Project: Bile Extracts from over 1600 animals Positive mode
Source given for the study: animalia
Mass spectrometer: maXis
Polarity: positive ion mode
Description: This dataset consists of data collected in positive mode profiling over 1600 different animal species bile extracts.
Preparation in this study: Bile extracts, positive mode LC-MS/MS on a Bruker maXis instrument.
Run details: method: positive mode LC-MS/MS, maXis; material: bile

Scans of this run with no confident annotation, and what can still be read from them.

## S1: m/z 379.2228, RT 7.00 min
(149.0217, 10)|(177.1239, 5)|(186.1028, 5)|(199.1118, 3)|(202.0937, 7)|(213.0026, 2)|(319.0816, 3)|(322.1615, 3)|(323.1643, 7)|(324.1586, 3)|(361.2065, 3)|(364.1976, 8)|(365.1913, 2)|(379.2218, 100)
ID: Ion formula probably C23H32NaO3+. This ion alone may not settle the call.

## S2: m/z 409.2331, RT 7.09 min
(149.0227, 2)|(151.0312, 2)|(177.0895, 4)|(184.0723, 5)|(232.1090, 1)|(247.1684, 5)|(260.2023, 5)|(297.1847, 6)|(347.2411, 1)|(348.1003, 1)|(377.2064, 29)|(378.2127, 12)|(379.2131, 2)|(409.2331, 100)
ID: Ion formula probably C24H34NaO4+.
Peaks:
- 409.2331: C24H34NaO4+ (precursor)
- 377.2064: C23H30NaO3+
- 297.1847: C20H25O2+
- 247.1684: C16H23O2+
- 184.0723: C9H12O4+•
- 177.0895: C11H13O2+
- 149.0227: C8H5O3+

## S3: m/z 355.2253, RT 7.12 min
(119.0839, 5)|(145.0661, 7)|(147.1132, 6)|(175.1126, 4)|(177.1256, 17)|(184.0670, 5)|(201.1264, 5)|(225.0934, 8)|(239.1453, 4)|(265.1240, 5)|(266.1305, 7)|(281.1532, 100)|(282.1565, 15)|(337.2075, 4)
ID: Likely formula C23H30O3 ([M+H]+, ion C23H31O3+).
Peaks:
- 281.1532: C19H21O2+
- 201.1264: C14H17O+
- 177.1256: C12H17O+
- 119.0839: C9H11+

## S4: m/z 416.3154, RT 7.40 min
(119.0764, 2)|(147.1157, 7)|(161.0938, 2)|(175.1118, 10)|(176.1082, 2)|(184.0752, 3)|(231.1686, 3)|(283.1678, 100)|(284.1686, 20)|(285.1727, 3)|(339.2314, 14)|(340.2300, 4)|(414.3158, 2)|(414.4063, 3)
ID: Ion formula probably C26H42NO3+. Much of the strong signal is not assigned to this ion.

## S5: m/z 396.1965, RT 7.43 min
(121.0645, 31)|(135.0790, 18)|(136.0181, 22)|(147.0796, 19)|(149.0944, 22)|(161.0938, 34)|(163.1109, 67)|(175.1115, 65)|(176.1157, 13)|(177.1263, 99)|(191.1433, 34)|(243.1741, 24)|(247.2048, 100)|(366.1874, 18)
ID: Low-mass fragments fit 163.1109 C11H15O+, 121.0645 C8H9O+.

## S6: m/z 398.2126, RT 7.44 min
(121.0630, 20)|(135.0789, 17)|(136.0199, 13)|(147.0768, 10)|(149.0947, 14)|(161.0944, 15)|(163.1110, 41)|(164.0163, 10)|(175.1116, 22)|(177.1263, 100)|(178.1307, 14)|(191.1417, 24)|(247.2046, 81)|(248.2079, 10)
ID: Low-mass fragments fit 163.1110 C11H15O+.

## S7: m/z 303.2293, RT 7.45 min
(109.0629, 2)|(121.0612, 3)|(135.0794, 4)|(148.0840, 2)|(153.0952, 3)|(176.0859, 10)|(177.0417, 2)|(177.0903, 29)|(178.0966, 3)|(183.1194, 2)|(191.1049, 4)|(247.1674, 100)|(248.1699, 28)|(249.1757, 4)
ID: Ion formula probably C18H32NaO2+. This ion alone may not settle the call.

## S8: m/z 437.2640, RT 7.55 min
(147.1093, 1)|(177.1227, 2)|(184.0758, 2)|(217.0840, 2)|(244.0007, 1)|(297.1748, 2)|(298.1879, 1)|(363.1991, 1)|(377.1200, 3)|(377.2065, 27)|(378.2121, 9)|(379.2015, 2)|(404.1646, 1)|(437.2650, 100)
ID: Formula candidates: C23H37N2O6+, score 0.20.

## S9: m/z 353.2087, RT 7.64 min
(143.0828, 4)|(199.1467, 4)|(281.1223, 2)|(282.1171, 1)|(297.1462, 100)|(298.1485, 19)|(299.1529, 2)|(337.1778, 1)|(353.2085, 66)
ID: Mass differences fit C4H8 to 297.1462. Formula candidates: C23H29O3+, score 0.16.

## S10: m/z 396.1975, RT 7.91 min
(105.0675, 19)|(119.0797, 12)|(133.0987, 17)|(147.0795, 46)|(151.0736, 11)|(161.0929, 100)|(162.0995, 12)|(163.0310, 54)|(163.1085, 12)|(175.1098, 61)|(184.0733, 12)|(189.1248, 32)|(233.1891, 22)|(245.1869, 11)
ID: No confident match or formula.

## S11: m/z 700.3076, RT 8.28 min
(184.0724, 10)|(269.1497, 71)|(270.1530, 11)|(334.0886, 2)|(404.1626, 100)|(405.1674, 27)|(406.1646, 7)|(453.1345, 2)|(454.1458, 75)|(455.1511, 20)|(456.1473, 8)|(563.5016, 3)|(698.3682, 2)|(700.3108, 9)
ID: Not annotated.

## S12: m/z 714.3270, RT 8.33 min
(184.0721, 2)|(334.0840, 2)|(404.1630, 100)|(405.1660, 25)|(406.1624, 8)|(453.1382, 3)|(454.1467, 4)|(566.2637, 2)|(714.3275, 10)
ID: Formula candidates: C41H48NO10+, score 0.18.

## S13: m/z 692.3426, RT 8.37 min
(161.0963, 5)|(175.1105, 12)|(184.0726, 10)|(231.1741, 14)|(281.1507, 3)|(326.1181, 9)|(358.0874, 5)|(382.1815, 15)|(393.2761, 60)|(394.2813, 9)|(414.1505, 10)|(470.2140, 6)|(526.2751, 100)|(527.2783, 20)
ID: Formula candidates: C34H55NNaO10S+, score 0.20.

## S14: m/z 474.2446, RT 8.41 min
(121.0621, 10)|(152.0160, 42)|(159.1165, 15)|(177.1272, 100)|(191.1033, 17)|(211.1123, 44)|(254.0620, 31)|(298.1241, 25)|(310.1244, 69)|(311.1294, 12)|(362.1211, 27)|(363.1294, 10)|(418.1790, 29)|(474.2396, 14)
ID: Mass differences fit C4H8 to 418.1790. Low-mass fragments fit 159.1165 C12H15+.

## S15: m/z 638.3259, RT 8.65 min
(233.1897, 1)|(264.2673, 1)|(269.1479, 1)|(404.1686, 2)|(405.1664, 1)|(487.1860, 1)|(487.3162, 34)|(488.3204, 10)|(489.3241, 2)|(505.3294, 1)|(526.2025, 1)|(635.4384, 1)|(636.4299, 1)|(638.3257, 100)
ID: Formula candidates: C31H48N3O11+, score 0.09.
